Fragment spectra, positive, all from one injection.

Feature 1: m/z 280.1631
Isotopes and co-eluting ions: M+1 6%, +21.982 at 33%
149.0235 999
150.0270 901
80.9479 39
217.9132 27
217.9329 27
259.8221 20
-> Tentatively Dibutyl phthalate, CCCCOC(=O)c1ccccc1C(=O)OCCCC or a related isomer (C16H22O4, [M+H]+). What was isolated is the M+1 isotope of that ion. (p = 0.66). RT 773 s. CE 30.

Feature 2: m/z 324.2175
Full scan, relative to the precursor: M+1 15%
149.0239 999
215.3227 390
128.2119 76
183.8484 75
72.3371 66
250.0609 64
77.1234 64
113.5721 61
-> Ion formula C18H30NO4+; adduct and structure open. Likely class: Benzene and substituted derivatives. (p = 0.92). RT 776 s. CE 30.
Peaks: m/z 149.0239 C8H5O3+ (C10H25NO lost)

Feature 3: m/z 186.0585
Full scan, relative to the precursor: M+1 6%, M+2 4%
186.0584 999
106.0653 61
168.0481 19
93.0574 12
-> Tentative composition C8H12NO2S+. This spectrum alone may not be enough to confirm it. (p = 0.81). RT 764 s. CE 30.
Peaks: m/z 93.0574 C6H7N+•; m/z 106.0653 C7H8N+ (CH4O2S lost); m/z 168.0481 C8H10NOS+ (H2O lost); m/z 186.0584 precursor

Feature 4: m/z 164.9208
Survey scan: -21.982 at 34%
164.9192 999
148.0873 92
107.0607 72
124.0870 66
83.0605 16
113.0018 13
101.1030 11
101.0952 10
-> No confident match or formula. RT 769 s. CE 30.

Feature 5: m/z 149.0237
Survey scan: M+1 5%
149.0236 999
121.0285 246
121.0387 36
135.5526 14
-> Ion formula C8H5O3+; adduct and structure open. (p = 1.00). RT 778 s. CE 30.
Peaks: m/z 121.0285 C7H5O2+ (CO lost); m/z 149.0236 precursor

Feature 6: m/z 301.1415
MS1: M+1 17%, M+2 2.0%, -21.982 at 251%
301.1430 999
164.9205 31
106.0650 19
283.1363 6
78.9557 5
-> Tentative composition C16H22NaO4+. This scan alone may not settle the call. RT 763 s. CE 30.

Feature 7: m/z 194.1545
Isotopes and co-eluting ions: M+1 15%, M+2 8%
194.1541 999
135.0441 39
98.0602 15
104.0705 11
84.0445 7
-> Ion formula C12H20NO+; adduct and structure open. This scan alone may not settle the call. RT 765 s. CE 30.

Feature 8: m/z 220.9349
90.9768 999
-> Reads as inorganic or metal-containing ion. (p = 0.65). RT 774 s. CE 30.

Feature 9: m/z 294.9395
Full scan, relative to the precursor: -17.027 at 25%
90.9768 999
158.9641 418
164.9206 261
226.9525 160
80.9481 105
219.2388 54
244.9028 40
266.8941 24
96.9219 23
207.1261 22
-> Reads as inorganic or metal-containing ion. (p = 0.80). RT 766 s. CE 30.

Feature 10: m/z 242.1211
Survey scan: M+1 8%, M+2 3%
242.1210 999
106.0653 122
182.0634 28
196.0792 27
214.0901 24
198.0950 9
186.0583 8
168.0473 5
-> Tentative composition C12H20NO2S+. This spectrum alone may not be enough to confirm it. (p = 0.75). RT 763 s. CE 30.
Peaks: m/z 106.0653 C7H8N+ (C5H12O2S lost); m/z 168.0473 C8H10NOS+ (C4H10O lost); m/z 182.0634 C9H12NOS+ (C3H8O lost); m/z 186.0583 C8H12NO2S+ (C4H8 lost); m/z 196.0792 C10H14NOS+ (C2H6O lost); m/z 198.0950 C10H16NOS+ (C2H4O lost); m/z 214.0901 C10H16NO2S+ (C2H4 lost); m/z 242.1210 precursor

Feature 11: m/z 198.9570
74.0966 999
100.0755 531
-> Probably not a sample metabolite as such: salt cluster ion, C2HO3F3Na3+. This scan alone may not settle the call. (p = 0.93) The spectrum may be mixed. RT 765 s. CE 30.

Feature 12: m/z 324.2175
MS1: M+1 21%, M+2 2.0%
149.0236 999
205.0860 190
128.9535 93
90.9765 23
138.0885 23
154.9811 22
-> [M+NH4]+ of C18H26O4; probably Dipentyl phthalate, CCCCCOC(=O)c1ccccc1C(=O)OCCCCC or a near isomer. Likely class: Benzene and substituted derivatives. (p = 0.82). RT 763 s. CE 30.
Peaks: m/z 149.0236 C8H5O3+ (C10H25NO lost)

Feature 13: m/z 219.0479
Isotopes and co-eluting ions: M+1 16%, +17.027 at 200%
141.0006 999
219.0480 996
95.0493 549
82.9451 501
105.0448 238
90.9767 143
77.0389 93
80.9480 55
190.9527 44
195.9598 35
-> [M+H]+ of C12H10O2S, probably Diphenylsulfone, O=S(=O)(c1ccccc1)c1ccccc1. Likely class: Benzene and substituted derivatives. This scan alone may not settle the call. (p = 0.85). RT 776 s. CE 30.
Peaks: m/z 77.0389 C6H5+ phenyl; m/z 95.0493 C6H7O+ (C6H4OS lost); m/z 141.0006 C6H5O2S+ (*S(=O)(=O)c1ccccc1); m/z 219.0480 precursor
Possible structures for C12H10O2S [M+H]+ (probability): Diphenylsulfone, O=S(=O)(c1ccccc1)c1ccccc1 (0.85); other (0.15)

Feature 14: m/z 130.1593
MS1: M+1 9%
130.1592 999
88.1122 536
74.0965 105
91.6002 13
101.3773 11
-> Ion formula C8H20N+; adduct and structure open. Likely class: Organonitrogen compounds. (p = 1.00). RT 766 s. CE 30.
Peaks: m/z 74.0965 C4H12N+ (C4H8 lost); m/z 88.1122 C5H14N+ (C3H6 lost); m/z 130.1592 precursor

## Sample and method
Organism: Arabidopsis thaliana
Instrument: Thermo Q Exactive HF hybrid Orbitrap
Run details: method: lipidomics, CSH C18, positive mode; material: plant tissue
Data set: Arabidopsis Nit1 knockout metabolomics
Accession: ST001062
